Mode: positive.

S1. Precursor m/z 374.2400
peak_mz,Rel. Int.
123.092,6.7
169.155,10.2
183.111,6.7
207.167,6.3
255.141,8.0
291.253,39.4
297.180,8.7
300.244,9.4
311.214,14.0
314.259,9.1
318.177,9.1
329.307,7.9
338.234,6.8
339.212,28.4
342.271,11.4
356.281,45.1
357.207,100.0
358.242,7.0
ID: Fragments with one fitting formula: 123.092 C7H11N2+. Retention 371 s.

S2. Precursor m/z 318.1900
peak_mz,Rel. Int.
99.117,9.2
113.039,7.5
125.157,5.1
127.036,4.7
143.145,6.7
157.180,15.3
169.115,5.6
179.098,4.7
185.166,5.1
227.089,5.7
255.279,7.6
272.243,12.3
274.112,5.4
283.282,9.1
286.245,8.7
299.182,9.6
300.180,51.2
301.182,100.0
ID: The ion is C15H28NO6+. This scan alone may not settle the call. Retention 359 s.

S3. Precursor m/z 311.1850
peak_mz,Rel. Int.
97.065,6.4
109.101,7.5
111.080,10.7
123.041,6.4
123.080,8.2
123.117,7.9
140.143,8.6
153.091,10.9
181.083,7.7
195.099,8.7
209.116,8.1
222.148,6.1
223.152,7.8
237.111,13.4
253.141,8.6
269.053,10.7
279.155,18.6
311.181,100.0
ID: Fragments with one fitting formula: 140.143 C9H18N+, 123.117 C9H15+, 109.101 C8H13+. Retention 369 s.

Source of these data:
Sample origin: Homo sapiens
Acquired on: LTQ Orbitrap Velos
Preparation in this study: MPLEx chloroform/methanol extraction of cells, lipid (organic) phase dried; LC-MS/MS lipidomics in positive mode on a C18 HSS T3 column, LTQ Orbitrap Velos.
Material: primary lung fibroblasts
Time: 36 h
Method: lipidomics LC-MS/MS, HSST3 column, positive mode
Treatment: icMERS-CoV infection
Data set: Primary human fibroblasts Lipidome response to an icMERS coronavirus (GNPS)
